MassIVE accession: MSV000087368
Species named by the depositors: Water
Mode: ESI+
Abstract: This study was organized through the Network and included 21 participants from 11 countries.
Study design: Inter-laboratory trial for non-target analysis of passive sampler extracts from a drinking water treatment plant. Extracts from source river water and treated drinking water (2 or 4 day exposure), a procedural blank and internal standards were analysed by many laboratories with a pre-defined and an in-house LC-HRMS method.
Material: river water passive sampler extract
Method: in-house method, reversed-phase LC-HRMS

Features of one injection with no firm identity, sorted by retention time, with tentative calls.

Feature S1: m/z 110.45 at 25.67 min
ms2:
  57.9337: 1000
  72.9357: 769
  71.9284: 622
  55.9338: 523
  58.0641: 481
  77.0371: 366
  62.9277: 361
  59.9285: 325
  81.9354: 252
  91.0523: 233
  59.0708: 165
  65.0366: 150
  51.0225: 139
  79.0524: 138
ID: Not annotated.

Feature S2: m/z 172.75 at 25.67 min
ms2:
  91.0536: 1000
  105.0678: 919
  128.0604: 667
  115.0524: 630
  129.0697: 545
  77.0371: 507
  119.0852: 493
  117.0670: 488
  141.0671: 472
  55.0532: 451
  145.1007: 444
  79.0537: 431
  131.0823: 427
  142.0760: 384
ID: No confident match or formula.

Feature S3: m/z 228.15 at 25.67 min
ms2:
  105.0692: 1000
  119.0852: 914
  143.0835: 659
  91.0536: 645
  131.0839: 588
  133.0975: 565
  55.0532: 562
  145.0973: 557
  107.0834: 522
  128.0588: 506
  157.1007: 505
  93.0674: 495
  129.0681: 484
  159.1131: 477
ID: Small ions: 119.0852 C9H11+.

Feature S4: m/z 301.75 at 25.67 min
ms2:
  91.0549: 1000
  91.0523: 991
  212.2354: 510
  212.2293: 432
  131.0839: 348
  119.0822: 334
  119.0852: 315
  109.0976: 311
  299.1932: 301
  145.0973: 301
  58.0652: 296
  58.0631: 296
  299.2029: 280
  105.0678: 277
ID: Small ions: 58.0652 C3H8N+.

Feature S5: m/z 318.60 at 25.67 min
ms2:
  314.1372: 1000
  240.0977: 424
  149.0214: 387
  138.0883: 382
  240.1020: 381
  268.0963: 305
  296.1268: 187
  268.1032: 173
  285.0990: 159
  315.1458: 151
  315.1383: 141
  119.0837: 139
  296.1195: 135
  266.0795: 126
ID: Unknown.

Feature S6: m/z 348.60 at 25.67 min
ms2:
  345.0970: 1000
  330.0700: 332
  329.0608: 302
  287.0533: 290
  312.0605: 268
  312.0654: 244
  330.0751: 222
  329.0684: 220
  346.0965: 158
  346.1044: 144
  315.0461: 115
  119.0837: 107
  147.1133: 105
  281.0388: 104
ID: Small ions: 147.1133 C6H15N2O2+.

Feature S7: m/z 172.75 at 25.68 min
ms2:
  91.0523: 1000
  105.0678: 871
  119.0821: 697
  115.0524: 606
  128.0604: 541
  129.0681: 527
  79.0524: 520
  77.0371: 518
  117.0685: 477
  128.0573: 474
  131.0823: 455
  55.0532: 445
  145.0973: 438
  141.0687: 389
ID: Unknown.

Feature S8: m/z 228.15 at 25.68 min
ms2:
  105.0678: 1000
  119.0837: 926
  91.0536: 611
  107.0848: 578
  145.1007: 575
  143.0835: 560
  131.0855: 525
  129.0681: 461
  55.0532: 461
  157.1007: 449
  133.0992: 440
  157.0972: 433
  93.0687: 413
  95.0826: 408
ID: No annotation.

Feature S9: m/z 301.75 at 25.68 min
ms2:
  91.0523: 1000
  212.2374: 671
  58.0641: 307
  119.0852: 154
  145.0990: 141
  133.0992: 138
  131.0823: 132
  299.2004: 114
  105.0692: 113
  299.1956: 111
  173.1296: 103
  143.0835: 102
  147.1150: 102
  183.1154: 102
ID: No annotation.

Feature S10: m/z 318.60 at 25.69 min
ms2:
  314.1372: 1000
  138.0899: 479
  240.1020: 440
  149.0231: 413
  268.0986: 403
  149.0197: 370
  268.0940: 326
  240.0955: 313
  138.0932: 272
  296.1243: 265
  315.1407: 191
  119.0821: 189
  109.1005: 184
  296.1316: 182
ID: Not annotated.

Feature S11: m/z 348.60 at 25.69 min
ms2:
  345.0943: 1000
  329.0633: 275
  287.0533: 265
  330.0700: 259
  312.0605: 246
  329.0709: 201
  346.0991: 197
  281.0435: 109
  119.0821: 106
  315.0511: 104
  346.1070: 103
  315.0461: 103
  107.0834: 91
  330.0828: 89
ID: Unknown.

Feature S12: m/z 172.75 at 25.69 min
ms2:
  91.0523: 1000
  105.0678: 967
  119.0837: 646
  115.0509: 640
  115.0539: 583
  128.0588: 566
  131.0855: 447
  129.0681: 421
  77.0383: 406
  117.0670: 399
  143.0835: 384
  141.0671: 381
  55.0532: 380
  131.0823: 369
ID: No confident match or formula.

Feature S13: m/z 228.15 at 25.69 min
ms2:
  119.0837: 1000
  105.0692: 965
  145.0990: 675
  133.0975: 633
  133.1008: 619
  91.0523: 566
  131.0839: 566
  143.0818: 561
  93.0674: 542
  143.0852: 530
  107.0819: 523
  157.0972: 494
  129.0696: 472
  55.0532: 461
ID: Small ions: 129.0696 C10H9+, 107.0819 C3H11N2O2+.

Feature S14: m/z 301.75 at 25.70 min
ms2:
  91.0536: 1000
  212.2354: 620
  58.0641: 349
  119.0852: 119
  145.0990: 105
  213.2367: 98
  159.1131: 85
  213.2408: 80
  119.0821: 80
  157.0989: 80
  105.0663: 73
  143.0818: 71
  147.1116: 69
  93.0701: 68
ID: Small ions: 93.0701 C7H9+.

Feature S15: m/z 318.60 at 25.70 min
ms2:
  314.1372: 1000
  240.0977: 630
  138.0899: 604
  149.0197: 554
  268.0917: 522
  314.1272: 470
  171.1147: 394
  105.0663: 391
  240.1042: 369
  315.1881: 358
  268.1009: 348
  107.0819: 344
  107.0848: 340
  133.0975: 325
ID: Small ions: 107.0819 C3H11N2O2+, 105.0663 C3H9N2O2+.

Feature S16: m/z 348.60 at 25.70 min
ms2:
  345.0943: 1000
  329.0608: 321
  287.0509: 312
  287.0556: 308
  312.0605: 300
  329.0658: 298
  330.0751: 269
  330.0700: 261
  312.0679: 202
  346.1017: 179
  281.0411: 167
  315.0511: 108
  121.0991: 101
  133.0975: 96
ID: Not annotated.

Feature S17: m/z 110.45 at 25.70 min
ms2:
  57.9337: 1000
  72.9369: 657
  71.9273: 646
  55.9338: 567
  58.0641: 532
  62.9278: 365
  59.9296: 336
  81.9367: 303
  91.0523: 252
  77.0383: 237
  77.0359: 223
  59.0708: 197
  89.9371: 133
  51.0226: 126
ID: No annotation.

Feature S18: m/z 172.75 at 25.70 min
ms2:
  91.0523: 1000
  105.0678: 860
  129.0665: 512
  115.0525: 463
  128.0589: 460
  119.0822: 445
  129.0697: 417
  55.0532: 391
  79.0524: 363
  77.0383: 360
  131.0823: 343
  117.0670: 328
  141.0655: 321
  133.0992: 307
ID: Unassigned.

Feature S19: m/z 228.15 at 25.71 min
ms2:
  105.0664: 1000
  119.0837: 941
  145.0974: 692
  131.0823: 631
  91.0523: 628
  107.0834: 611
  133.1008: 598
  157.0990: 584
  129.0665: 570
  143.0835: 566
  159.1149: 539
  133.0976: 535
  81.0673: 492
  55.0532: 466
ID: Unknown.

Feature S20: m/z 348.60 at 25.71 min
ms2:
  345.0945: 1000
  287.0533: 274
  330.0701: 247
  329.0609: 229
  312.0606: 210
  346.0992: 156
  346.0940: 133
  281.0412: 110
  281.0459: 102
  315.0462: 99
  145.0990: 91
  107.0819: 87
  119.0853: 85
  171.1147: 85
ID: Small ions: 119.0853 C9H11+, 107.0819 C3H11N2O2+.

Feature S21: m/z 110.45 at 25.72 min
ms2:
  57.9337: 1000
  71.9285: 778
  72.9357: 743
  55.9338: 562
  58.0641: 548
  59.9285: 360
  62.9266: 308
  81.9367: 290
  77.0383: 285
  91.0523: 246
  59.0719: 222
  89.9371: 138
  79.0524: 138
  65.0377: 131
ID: Not annotated.

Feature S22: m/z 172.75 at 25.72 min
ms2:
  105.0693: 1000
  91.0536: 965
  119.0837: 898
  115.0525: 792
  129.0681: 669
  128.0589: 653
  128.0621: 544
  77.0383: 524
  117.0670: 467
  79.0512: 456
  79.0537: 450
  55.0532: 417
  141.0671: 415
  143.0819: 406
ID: Unassigned.

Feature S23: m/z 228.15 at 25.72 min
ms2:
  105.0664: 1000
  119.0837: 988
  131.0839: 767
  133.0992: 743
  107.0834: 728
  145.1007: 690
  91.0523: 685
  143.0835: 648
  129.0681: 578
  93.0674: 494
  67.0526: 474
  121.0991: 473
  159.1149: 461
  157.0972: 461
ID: Unknown.

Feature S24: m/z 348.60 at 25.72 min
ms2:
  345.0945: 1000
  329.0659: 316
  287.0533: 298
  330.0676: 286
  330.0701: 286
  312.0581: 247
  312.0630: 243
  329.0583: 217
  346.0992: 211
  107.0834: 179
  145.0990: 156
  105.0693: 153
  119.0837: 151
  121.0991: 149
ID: Unassigned.

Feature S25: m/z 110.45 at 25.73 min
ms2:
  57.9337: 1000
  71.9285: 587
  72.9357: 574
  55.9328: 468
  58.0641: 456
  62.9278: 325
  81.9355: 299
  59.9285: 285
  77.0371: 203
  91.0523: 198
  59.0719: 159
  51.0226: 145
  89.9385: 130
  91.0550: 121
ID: No annotation.

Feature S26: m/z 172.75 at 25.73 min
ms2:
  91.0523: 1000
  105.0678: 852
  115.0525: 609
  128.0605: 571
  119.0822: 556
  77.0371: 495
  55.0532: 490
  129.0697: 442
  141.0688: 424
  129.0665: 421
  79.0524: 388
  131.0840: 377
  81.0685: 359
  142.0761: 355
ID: Not annotated.

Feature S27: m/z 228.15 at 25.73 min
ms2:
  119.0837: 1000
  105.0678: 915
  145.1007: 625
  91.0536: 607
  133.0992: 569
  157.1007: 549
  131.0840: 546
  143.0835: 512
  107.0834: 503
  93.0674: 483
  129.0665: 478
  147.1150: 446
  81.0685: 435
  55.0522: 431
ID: Not annotated.

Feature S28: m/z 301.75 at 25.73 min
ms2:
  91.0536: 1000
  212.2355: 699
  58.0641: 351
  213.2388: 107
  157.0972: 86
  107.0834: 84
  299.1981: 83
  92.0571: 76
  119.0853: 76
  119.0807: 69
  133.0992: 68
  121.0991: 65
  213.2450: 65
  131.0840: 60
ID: Unassigned.

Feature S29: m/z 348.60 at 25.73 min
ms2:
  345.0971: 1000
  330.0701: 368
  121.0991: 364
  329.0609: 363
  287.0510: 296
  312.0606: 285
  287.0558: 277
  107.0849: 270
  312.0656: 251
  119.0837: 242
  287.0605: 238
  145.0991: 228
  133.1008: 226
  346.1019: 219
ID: Not annotated.
